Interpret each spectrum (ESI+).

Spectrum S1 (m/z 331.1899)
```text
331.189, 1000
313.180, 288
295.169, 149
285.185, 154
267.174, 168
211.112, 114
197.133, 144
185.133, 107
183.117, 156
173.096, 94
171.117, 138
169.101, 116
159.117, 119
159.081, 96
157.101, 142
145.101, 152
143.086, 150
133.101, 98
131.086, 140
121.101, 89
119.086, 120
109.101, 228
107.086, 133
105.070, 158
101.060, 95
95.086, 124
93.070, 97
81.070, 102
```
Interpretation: Ion formula C20H27O4+; adduct and structure open. This scan alone may not settle the call. Confidence 0.97. RT = 8.9 min

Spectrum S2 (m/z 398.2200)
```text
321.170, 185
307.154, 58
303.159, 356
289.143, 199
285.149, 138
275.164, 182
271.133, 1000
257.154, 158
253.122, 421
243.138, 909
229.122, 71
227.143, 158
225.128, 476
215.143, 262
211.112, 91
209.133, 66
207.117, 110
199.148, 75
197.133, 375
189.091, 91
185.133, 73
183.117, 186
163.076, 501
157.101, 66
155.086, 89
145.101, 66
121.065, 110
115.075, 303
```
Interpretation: Reads as calcium adduct ion (CaC16H38O8+). Confidence 0.59. RT = 8.6 min

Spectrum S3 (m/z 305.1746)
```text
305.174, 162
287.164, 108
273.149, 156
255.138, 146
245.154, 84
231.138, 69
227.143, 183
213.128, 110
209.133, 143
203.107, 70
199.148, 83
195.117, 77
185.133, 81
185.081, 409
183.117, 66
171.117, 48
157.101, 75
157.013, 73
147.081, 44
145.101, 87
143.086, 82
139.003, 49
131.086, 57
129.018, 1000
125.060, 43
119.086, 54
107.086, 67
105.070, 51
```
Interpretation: Ion formula probably C18H25O4+. This scan alone may not settle the call. Confidence 0.75. RT = 8.8 min

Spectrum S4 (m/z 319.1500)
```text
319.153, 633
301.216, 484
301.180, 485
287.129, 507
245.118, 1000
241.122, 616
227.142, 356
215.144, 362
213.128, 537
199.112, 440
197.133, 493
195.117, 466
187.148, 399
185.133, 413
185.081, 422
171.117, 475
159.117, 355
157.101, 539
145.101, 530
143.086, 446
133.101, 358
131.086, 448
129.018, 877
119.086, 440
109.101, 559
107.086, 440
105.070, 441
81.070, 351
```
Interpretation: Reads as calcium adduct ion (CaC13H29NO3S+). Confidence 0.64. RT = 8.7 min

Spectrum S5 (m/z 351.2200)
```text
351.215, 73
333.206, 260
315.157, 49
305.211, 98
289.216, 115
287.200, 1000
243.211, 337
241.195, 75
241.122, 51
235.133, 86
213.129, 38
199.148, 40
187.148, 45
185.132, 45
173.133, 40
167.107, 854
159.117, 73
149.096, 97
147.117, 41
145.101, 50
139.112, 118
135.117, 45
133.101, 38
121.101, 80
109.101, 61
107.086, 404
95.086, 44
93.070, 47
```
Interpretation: Ion formula probably C20H31O5+. Confidence 0.79. RT = 8.8 min

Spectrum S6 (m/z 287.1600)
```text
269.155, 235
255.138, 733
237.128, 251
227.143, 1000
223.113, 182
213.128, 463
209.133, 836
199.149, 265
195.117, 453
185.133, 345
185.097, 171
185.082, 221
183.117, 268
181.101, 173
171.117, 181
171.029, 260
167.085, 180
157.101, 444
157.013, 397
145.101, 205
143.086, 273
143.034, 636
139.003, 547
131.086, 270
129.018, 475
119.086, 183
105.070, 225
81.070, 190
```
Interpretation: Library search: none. Formula: undetermined. Small ions: 171.029 C7H7O5+, 157.013 C6H5O5+, 143.034 C6H7O4+, 129.018 C5H5O4+, 119.086 C9H11+, 105.070 C8H9+, 81.070 C6H9+. RT = 9.1 min

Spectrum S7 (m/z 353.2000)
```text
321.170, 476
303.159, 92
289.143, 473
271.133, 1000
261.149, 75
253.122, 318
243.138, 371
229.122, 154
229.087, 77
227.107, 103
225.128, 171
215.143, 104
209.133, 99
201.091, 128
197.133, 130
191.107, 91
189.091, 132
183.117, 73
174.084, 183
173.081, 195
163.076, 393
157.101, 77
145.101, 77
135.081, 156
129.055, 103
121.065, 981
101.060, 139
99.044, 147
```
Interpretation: Reads as calcium adduct ion (CaC18H33O4+). Confidence 0.54. RT = 8.7 min

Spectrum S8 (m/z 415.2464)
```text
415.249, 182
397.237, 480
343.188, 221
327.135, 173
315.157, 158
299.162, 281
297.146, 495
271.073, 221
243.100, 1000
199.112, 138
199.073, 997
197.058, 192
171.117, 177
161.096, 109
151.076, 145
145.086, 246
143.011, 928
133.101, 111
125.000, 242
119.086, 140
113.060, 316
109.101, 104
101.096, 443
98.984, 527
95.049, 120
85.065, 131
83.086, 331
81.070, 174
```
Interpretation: Tentatively bis(2-butoxyethyl) 2-(3-hydroxybutoxy)ethyl phosphate, CCCCOCCOP(=O)(OCCOCCCC)OCCOCCC(C)O (C18H39O8P, [M+H]+). Likely class: Organic phosphoric acids and derivatives. Confidence 0.56. RT = 9.1 min.
Candidates for C18H39O8P [M+H]+, with the chance of each: bis(2-butoxyethyl) 2-(3-hydroxybutoxy)ethyl phosphate, CCCCOCCOP(=O)(OCCOCCCC)OCCOCCC(C)O 0.56; bis(2-butoxyethyl) 2-(4-hydroxybutoxy)ethyl phosphate, CCCCOCCOP(=O)(OCCOCCCC)OCCOCCCCO 0.10; bis(2-butoxyethyl) 2-(1-hydroxybutoxy)ethyl phosphate, CCCCOCCOP(=O)(OCCOCCCC)OCCOC(O)CCC 0.05; bis(2-butoxyethyl) 2-(2-hydroxybutoxy)ethyl phosphate, CCCCOCCOP(=O)(OCCOCCCC)OCCOCC(O)CC (in silico) 0.04; not listed 0.25

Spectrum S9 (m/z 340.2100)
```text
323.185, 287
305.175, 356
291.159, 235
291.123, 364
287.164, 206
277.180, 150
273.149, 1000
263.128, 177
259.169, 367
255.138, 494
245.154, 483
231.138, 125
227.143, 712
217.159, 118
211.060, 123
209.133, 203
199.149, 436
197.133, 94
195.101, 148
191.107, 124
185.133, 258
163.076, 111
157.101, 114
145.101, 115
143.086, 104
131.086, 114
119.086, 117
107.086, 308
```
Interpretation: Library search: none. Formula: undetermined. Small ions: 157.101 C12H13+, 143.086 C11H11+, 119.086 C9H11+, 107.086 C8H11+. RT = 9.0 min

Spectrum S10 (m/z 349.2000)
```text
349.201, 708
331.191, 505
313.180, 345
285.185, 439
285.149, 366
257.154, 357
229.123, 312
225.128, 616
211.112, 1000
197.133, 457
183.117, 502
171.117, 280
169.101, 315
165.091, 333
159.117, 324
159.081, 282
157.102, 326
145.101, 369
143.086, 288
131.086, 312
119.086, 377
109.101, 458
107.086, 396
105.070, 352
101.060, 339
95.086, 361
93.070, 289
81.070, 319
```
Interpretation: Ion formula probably C20H29O5+. Confidence 0.84. RT = 8.9 min

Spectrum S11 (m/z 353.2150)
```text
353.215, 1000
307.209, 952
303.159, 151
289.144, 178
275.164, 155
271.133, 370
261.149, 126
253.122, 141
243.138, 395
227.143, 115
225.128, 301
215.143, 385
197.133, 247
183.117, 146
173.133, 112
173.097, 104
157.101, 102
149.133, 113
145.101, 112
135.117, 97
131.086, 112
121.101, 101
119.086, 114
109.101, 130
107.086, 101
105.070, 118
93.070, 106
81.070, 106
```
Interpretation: C20H33O3S+; most likely C20H32O3S as [M+H]+. No structure assigned. This scan alone may not settle the call. Confidence 0.82. RT = 9.0 min

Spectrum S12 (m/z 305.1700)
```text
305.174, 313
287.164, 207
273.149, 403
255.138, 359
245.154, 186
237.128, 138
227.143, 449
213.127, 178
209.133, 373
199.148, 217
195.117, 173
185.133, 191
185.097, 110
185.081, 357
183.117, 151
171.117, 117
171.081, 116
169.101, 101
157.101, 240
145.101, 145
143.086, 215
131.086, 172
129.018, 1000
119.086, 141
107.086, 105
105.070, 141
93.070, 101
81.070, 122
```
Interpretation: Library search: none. Formula: undetermined. Small ions: 171.117 C13H15+, 157.101 C12H13+, 143.086 C11H11+, 129.018 C5H5O4+, 119.086 C9H11+, 107.086 C8H11+, 105.070 C8H9+, 81.070 C6H9+. RT = 9.0 min

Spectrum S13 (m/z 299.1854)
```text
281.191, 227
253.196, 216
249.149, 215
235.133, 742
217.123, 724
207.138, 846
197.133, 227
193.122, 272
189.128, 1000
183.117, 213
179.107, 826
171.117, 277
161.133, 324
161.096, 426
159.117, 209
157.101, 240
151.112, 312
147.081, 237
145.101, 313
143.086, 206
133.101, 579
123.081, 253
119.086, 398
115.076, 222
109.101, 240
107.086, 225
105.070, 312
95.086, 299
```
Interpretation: C16H27O5+; most likely C16H26O5 as [M+H]+. No structure assigned. Confidence 0.85. RT = 8.7 min

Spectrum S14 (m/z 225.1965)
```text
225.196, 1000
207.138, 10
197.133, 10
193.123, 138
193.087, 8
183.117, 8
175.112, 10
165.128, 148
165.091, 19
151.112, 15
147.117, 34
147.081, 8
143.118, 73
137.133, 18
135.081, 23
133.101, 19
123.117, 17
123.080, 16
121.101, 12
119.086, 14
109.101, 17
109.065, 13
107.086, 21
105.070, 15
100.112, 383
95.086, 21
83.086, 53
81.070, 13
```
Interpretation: Likely Dicyclohexylurea, O=C(NC1CCCCC1)NC1CCCCC1 or a close isomer (C13H24N2O, [M+H]+). Confidence 0.83. RT = 8.7 min.
Candidates for C13H24N2O [M+H]+, with the chance of each: Dicyclohexylurea, O=C(NC1CCCCC1)NC1CCCCC1 0.35; not listed 0.65

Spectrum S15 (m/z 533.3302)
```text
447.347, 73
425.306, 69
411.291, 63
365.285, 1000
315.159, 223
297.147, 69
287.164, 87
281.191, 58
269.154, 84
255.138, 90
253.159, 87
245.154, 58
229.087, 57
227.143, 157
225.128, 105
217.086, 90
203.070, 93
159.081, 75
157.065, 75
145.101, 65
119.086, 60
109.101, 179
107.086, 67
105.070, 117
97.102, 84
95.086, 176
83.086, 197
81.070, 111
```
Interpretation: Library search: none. Tentative formulas, best first: C31H49O5S+ 0.47. Small ions: 119.086 C9H11+, 109.101 C8H13+, 107.086 C8H11+, 105.070 C8H9+, 97.102 C7H13+, 95.086 C7H11+, 83.086 C6H11+, 81.070 C6H9+. RT = 8.7 min

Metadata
Source given for the study: environmental samples
Acquired on: Q Exactive
Study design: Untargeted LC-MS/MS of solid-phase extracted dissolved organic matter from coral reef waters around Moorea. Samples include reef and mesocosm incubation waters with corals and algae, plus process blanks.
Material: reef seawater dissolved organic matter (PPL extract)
Extract: solid-phase extraction (PPL)
Setting: coral reef, Moorea
Dataset: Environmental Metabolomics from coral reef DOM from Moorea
